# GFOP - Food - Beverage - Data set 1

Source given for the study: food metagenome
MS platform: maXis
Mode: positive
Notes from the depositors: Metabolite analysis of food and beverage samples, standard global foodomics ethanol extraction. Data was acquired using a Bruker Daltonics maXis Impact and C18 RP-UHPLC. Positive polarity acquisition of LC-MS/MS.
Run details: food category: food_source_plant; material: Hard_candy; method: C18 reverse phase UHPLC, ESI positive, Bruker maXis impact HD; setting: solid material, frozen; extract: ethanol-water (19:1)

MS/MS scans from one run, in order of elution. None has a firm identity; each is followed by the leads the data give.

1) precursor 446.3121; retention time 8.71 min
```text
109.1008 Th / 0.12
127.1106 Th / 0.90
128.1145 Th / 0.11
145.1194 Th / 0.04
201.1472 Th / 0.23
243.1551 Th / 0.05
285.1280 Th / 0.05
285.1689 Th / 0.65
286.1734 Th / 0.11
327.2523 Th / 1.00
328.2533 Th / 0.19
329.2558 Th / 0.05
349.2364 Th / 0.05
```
Fragments with one fitting formula: 109.1008 C8H13+. Formula candidates: C23H44NO7+ (score 0.40, explains 76%). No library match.

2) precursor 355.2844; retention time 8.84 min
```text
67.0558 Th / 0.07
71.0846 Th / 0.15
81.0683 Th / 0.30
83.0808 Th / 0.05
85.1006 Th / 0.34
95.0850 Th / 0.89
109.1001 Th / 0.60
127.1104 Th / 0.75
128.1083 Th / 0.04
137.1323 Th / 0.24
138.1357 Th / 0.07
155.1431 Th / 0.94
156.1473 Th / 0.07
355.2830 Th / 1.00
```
Ion formula C21H39O4+; adduct and structure open. (p = 1.00).
Assigned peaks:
  355.2830: C21H39O4+ precursor
  127.1104: C8H15O+
  109.1001: C8H13+
  95.0850: C7H11+
  85.1006: C6H13+
  81.0683: C6H9+
  71.0846: C5H11+

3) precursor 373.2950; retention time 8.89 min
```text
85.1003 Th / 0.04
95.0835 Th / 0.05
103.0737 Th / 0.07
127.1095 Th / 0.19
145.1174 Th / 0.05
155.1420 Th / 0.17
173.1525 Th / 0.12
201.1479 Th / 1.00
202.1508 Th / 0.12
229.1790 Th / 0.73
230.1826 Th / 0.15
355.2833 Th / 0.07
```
Ion formula probably C21H41O5+.
Assigned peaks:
  355.2833: C21H39O4+ (H2O lost)
  229.1790: C13H25O3+ (C8H16O2 lost)
  201.1479: C11H21O3+ (C10H20O2 lost)
  173.1525: C10H21O2+
  155.1420: C10H19O+
  127.1095: C8H15O+
  103.0737: C5H11O2+
  95.0835: C7H11+

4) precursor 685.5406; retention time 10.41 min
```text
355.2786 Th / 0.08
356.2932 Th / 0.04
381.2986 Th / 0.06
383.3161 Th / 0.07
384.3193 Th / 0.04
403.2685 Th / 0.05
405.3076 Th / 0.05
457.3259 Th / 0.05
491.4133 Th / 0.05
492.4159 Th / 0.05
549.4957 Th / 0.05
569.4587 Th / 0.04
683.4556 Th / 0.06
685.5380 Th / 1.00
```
Ion formula probably C43H73O6+. A better scan would help confirm this.

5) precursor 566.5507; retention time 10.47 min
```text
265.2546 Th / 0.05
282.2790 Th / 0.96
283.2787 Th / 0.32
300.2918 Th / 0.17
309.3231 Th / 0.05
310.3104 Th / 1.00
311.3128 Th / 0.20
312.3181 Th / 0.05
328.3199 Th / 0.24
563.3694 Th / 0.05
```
Ion formula C36H72NO3+; adduct and structure open. A better scan would help confirm this.

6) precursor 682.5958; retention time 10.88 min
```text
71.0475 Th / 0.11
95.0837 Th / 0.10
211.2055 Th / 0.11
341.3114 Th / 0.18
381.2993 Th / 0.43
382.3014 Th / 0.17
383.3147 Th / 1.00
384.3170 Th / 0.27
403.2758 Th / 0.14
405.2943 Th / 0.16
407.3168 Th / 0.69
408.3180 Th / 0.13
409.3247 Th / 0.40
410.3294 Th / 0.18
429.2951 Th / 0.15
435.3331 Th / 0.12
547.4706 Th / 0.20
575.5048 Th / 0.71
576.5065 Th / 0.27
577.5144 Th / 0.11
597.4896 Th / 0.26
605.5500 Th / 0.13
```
Ion formula C41H80NO6+; adduct and structure open. A better scan would help confirm this.

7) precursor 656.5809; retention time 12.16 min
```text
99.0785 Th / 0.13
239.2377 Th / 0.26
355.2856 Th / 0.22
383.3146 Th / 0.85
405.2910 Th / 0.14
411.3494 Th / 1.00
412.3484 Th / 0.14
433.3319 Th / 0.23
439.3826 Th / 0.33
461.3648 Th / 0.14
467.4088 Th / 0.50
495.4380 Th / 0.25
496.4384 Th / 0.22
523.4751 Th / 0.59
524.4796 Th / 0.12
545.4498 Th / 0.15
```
Ion formula C39H78NO6+; adduct and structure open.

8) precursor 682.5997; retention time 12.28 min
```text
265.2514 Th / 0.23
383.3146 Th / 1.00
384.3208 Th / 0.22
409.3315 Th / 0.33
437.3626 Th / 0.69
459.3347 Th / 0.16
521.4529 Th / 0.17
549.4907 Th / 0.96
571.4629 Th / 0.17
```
Ion formula probably C41H80NO6+. Another ion of the same compound would help confirm this.
